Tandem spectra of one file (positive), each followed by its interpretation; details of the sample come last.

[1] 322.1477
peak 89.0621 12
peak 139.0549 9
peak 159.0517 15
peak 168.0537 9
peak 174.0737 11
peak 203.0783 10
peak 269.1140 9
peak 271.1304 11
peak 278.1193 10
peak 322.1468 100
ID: Unknown. Retention 3.0 min.

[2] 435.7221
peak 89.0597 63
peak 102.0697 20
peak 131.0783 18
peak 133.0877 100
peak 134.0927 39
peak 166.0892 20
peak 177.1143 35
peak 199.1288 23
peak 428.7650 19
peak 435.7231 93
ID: Fragments with one fitting formula: 89.0597 C4H9O2+. Commonly read as 89.0597 (polyethylene glycol unit), though other structures fit. Retention 3.3 min.

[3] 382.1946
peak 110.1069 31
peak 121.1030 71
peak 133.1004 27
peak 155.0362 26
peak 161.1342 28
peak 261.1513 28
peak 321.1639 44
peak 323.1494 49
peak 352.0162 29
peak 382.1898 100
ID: Best ion formula, uncertain: C22H25FN3O2+. A better scan would help confirm this. Retention 4.6 min.

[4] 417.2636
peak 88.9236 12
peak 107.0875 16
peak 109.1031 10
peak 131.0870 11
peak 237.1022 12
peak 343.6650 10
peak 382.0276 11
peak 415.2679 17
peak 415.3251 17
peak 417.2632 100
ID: Best ion formula, uncertain: C25H37O5+. Retention 5.8 min.

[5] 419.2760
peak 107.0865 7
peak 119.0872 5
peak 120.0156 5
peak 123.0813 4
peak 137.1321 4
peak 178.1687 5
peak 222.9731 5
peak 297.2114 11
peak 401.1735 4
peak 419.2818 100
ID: Fragments with one fitting formula: 137.1321 C10H17+. Retention 6.0 min.

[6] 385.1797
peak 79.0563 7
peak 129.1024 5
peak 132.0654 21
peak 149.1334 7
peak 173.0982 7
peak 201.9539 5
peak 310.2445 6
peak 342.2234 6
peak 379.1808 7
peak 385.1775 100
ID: Fragments with one fitting formula: 132.0654 C5H10NO3+, 129.1024 C6H13N2O+. Retention 6.0 min.

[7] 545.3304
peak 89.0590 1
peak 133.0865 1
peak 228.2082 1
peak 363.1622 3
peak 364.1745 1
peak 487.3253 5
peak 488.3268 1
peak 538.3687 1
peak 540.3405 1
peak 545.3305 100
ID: Tentatively polysorbate 20, CCCCCCCCCCCC(=O)OCCOCC(OCCO)C1OCC(OCCO)C1OCCO or a related isomer (C26H50O10, [M+Na]+). Confidence 0.66. Retention 6.3 min.
Structure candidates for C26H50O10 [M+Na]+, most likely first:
- polysorbate 20, CCCCCCCCCCCC(=O)OCCOCC(OCCO)C1OCC(OCCO)C1OCCO, p=0.66
- none of these, p=0.34
Assigned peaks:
- 89.0590 = C4H9O2+
- 133.0865 = C6H13O3+
- 545.3305 = precursor

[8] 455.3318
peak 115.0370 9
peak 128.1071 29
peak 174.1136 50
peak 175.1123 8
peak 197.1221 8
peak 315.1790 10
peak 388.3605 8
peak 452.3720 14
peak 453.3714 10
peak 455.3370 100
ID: Fragments with one fitting formula: 128.1071 C7H14NO+. Retention 6.5 min.

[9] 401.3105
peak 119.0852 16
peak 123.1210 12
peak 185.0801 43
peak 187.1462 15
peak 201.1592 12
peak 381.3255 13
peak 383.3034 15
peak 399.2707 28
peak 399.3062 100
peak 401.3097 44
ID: Fragments with one fitting formula: 119.0852 C9H11+. Retention 6.7 min.

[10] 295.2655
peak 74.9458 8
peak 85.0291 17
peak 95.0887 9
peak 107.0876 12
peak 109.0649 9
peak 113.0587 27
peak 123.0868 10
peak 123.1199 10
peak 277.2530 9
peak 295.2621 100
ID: Fragments with one fitting formula: 85.0291 C4H5O2+. Retention 7.4 min.

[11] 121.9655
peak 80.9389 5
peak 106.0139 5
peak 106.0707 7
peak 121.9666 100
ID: Reads as inorganic or metal-containing ion. A better scan would help confirm this. Confidence 0.69. Retention 10.5 min.

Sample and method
Sample origin: Homo sapiens
Mass spectrometer: maXis impact HD
Study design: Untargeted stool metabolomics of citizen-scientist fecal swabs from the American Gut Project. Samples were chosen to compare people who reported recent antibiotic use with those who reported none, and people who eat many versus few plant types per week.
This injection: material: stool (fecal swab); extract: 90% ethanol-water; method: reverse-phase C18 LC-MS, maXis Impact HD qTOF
Title: American Gut Phase 1 - Metabolomics
Accession: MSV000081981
